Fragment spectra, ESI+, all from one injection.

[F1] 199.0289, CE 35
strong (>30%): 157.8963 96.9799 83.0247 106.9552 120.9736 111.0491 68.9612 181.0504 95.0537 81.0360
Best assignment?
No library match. No formula scored well. RT 358 s.

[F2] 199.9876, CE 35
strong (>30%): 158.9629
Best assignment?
Likely inorganic or metal-containing ion. RT 360 s.

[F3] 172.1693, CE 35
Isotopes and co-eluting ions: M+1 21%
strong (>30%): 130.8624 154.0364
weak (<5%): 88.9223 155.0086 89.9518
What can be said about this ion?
Ion formula probably C10H22NO+. Much of the strong signal is not assigned to this ion. RT 363 s.

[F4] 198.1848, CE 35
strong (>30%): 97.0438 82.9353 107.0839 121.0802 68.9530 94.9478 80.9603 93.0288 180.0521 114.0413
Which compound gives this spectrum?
Ion formula probably C12H24NO+. This scan alone may not settle the call. Much of the strong signal is not assigned to this ion. RT 365 s.

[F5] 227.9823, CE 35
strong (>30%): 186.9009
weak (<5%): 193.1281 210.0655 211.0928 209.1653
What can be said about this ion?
Likely inorganic or metal-containing ion. This scan alone may not settle the call. RT 367 s.

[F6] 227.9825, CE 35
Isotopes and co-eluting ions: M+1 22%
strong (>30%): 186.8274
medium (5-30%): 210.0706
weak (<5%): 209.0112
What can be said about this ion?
Likely inorganic or metal-containing ion. This scan alone may not settle the call. RT 369 s.

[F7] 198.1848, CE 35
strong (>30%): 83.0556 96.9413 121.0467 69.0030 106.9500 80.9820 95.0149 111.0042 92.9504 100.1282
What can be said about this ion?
Ion formula probably C12H24NO+. This scan alone may not settle the call. Much of the strong signal is not assigned to this ion. RT 370 s.

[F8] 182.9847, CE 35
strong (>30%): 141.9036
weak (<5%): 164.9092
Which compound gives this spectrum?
Likely inorganic or metal-containing ion. RT 374 s.

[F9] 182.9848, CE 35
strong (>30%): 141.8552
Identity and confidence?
Likely inorganic or metal-containing ion. The spectrum may be mixed. RT 377 s.

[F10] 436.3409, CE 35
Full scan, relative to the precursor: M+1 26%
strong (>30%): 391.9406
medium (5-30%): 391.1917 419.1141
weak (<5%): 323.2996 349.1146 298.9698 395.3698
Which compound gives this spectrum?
Ion formula probably C26H46NO4+. This scan alone may not settle the call. Much of the strong signal is not assigned to this ion. RT 384 s.

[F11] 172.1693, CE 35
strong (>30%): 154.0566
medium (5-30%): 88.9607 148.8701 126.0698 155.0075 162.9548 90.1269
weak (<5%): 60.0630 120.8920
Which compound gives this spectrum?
Ion formula probably C10H22NO+. Much of the strong signal is not assigned to this ion. The spectrum may be mixed. RT 386 s.

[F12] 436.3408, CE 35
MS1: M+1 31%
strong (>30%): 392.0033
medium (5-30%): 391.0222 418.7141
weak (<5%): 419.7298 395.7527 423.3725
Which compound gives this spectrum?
Ion formula probably C26H46NO4+. This scan alone may not settle the call. Much of the strong signal is not assigned to this ion. RT 387 s.

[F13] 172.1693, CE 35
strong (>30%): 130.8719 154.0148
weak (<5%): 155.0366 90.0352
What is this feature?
Ion formula probably C10H22NO+. This scan alone may not settle the call. Much of the strong signal is not assigned to this ion. RT 389 s.

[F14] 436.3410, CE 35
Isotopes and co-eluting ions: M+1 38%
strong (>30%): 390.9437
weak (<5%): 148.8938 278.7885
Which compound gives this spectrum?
Ion formula probably C26H46NO4+. This scan alone may not settle the call. Much of the strong signal is not assigned to this ion. RT 390 s.

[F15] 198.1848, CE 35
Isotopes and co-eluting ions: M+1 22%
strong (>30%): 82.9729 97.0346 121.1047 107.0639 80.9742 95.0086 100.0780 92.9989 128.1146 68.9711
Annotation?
Ion formula probably C12H24NO+. Much of the strong signal is not assigned to this ion. RT 392 s.

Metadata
Listed for the study as a whole: Petroselinum crispum, blank sample
Acquired on: LTQ-FT (Thermo Fisher Scientific)
Run details: tissue: shoot; cultivar: Paramount; treatment: greenhouse grown, 34S labeled; organism: Petroselinum crispum
Study: LC-MS analysis of parsley
Accession: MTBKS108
